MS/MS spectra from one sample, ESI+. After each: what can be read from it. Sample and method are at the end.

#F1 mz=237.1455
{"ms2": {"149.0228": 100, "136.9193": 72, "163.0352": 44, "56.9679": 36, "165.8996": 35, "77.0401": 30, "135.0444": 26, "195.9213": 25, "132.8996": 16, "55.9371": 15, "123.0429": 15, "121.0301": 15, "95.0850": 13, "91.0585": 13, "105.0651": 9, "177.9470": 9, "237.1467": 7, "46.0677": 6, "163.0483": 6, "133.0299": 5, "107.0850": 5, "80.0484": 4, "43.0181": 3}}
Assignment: Fragments with one fitting formula: 105.0651 C3H9N2O2+, 95.0850 C7H11+. No confident formula. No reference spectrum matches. Observed at 115 s.

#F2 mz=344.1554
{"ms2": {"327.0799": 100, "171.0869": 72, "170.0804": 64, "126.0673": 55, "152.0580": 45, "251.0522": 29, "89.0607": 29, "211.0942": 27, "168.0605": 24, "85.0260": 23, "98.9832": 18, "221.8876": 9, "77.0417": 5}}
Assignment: Fragments with one fitting formula: 171.0869 C6H11N4O2+, 89.0607 C4H9O2+. Possible markers: 89.0607 (polyethylene glycol unit). No confident formula. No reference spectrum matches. Observed at 128 s.

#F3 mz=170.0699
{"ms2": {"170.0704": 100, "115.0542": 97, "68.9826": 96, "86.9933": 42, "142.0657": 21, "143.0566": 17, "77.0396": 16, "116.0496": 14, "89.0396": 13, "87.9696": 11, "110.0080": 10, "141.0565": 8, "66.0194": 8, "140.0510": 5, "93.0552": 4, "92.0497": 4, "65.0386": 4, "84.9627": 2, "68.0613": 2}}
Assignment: Ion C10H8N3+, likely [M+H]+ of C10H7N3; structure open. Observed at 140 s.

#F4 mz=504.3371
{"ms2": {"504.3390": [100, "C22H50NO11+ (precursor)"], "459.2768": [74, "C20H43O11+ (C2H7N lost)"], "89.0583": 23, "177.1081": 22, "133.0881": 19, "409.1583": 9, "73.0296": 7, "245.0403": 7, "45.0372": 3}}
Assignment: Best ion formula, uncertain: C22H50NO11+. This spectrum alone may not be enough to confirm it. Estimated probability 0.52. Observed at 146 s.

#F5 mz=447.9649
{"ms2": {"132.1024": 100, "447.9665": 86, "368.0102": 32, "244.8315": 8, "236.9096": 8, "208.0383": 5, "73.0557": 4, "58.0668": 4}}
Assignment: Mass differences fit SO3 to 368.0102. Fragments with one fitting formula: 132.1024 C6H14NO2+. No confident formula. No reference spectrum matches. Observed at 161 s.

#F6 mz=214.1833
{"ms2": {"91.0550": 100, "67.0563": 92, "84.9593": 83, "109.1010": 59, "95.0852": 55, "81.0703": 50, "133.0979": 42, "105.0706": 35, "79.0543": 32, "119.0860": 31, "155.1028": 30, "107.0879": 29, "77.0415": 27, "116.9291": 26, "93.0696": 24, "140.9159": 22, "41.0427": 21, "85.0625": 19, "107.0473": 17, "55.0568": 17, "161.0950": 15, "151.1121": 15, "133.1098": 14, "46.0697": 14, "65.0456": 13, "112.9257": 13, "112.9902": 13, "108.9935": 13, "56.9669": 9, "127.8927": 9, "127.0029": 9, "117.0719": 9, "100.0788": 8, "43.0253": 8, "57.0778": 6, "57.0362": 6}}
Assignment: No confident formula. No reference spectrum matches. Observed at 169 s.

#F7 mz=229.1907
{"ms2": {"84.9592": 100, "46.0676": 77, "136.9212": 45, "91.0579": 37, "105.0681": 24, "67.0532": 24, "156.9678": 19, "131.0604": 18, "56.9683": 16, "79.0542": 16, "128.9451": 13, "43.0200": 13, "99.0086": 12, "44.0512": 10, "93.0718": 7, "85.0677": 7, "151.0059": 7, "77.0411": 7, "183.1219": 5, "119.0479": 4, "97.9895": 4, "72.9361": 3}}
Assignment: No confident formula. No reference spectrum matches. Observed at 186 s.

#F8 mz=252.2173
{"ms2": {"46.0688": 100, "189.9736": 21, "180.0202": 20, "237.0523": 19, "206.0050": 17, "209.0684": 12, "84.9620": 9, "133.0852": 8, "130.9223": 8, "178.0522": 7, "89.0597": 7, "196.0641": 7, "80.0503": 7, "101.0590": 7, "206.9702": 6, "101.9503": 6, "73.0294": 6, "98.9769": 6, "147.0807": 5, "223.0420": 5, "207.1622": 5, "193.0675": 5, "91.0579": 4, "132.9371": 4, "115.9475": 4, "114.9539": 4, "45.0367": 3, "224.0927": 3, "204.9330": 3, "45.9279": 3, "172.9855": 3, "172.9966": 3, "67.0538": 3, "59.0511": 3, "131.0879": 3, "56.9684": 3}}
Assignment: No confident formula. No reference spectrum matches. Observed at 209 s.

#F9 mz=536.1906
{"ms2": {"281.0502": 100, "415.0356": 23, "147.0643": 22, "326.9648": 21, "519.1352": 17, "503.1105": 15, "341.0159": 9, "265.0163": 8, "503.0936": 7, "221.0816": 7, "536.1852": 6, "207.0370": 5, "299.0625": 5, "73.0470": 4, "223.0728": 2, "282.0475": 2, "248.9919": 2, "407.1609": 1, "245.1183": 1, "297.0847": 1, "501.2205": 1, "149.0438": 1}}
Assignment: Likely siloxane background ion. Estimated probability 0.95. Observed at 215 s.

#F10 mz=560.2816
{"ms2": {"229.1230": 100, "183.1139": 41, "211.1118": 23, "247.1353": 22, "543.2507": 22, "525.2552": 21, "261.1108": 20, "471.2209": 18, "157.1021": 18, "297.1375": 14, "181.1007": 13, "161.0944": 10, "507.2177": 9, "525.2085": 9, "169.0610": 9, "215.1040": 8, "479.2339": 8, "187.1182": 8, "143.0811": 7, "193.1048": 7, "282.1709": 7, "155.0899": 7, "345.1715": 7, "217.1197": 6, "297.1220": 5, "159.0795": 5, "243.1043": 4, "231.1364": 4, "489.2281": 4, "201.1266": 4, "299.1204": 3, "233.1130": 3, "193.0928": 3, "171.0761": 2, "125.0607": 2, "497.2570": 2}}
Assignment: Fragments with one fitting formula: 157.1021 C12H13+, 143.0811 C6H11N2O2+. No confident formula. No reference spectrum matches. Observed at 233 s.

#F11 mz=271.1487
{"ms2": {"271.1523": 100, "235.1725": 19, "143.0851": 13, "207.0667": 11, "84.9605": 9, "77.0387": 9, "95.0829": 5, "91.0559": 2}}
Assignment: Mass differences fit HCl to 235.1725. Fragments with one fitting formula: 77.0387 C6H5+. No confident formula. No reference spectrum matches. Observed at 265 s.

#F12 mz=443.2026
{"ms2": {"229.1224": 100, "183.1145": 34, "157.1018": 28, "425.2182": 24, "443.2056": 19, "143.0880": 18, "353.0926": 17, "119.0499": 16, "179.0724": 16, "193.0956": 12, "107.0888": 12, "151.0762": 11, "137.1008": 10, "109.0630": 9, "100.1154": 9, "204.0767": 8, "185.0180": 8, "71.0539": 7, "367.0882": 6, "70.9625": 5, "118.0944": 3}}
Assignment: Fragments with one fitting formula: 157.1018 C12H13+, 151.0762 C9H11O2+. No confident formula. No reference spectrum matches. Observed at 273 s.

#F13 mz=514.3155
{"ms2": {"236.1639": [100, "C14H22NO2+"], "479.2558": 29, "461.2573": 19, "301.1341": 8, "301.1488": 8, "451.1136": 5, "121.1032": 2}}
Assignment: Best ion formula, uncertain: C30H44NO6+. Estimated probability 0.66. Observed at 277 s.

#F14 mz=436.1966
{"ms2": {"119.0490": [100, "C8H7O+"], "91.0562": 18, "283.1073": 14, "266.1687": 14, "383.1428": 11, "265.1170": 9, "111.0473": 9, "87.0450": [9, "C4H7O2+"], "229.1458": 9, "401.1445": 8, "150.0515": 7, "46.0660": [6, "C2H8N+"], "137.0588": [4, "C8H9O2+"], "401.2958": 4, "268.0667": 3, "265.1074": 3, "158.0856": 2, "99.0439": 2}}
Assignment: Best ion formula, uncertain: C22H30NO8+. Estimated probability 0.64. Observed at 293 s.
Possible structures for C22H29NO8 [M+H]+ (probability): CC(=O)ON(C(=O)c1ccc(C)cc1)C1C(C2COC(C)(C)O2)OC2OC(C)(C)OC21: 0.12; not listed: 0.88

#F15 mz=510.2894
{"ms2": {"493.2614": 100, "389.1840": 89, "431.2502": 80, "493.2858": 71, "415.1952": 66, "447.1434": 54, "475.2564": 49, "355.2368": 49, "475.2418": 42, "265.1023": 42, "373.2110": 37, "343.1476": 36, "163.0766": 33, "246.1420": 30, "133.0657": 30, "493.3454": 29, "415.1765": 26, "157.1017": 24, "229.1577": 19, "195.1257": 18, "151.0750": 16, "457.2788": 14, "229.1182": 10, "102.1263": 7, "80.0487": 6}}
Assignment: Mass differences fit NH3 to 493.2614. Fragments with one fitting formula: 157.1017 C12H13+. No confident formula. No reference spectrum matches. Observed at 303 s.

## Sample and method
Source given for the study: unidentified soil organisms
Acquired on: TripleTOF 5600
Study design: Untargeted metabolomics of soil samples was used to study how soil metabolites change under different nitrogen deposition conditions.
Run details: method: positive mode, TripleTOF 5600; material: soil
Title: Nitrogen deposition soil samples
Repository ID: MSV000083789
